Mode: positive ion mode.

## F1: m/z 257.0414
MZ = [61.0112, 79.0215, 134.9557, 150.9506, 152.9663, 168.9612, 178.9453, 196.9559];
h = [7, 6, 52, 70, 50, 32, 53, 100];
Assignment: Reads as inorganic or metal-containing ion. Retention 101 s.

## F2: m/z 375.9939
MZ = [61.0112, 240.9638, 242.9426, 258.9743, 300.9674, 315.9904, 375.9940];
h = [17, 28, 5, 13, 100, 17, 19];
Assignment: Reads as inorganic or metal-containing ion. Retention 101 s.

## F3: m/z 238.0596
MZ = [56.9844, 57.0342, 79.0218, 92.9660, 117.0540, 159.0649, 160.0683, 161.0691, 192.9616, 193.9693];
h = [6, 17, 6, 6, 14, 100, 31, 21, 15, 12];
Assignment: Low-mass fragments fit 117.0540 C5H9O3+, 57.0342 C3H5O+. No confident formula. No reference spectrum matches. Retention 101 s.

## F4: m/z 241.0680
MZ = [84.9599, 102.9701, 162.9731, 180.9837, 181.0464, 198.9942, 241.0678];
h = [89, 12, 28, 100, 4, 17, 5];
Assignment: Reads as inorganic or metal-containing ion. Retention 104 s.

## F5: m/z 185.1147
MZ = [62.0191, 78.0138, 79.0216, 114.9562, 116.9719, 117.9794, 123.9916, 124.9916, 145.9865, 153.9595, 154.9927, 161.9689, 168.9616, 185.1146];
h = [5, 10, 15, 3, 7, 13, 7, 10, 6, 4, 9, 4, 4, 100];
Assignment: No confident formula. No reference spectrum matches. Retention 105 s.

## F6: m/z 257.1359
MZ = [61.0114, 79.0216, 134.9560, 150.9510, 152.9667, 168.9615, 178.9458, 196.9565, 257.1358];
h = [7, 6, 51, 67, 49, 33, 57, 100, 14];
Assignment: Reads as inorganic or metal-containing ion. Retention 111 s.

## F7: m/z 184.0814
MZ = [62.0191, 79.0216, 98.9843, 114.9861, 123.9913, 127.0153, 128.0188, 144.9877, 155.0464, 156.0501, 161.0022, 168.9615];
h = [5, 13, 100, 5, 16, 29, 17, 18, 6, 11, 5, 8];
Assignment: Losses from the precursor: C2H4 to 156.0501, C4H8 to 128.0188. No confident formula. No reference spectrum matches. Retention 112 s.

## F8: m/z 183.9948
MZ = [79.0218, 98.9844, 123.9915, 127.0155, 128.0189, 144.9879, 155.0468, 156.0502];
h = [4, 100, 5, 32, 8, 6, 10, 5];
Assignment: Reads as inorganic or metal-containing ion. A better scan would help confirm this. Retention 113 s.

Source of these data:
Acquired on: LTQ Orbitrap
Method: pos ionization mode, LTQ Orbitrap
Material: pure plant-derived natural compound
Run type: standard
Data set: MSMS-Chooser-[PF017796-01]
Tags: Natural Products, Plant isolated compounds, Pure Compounds
MassIVE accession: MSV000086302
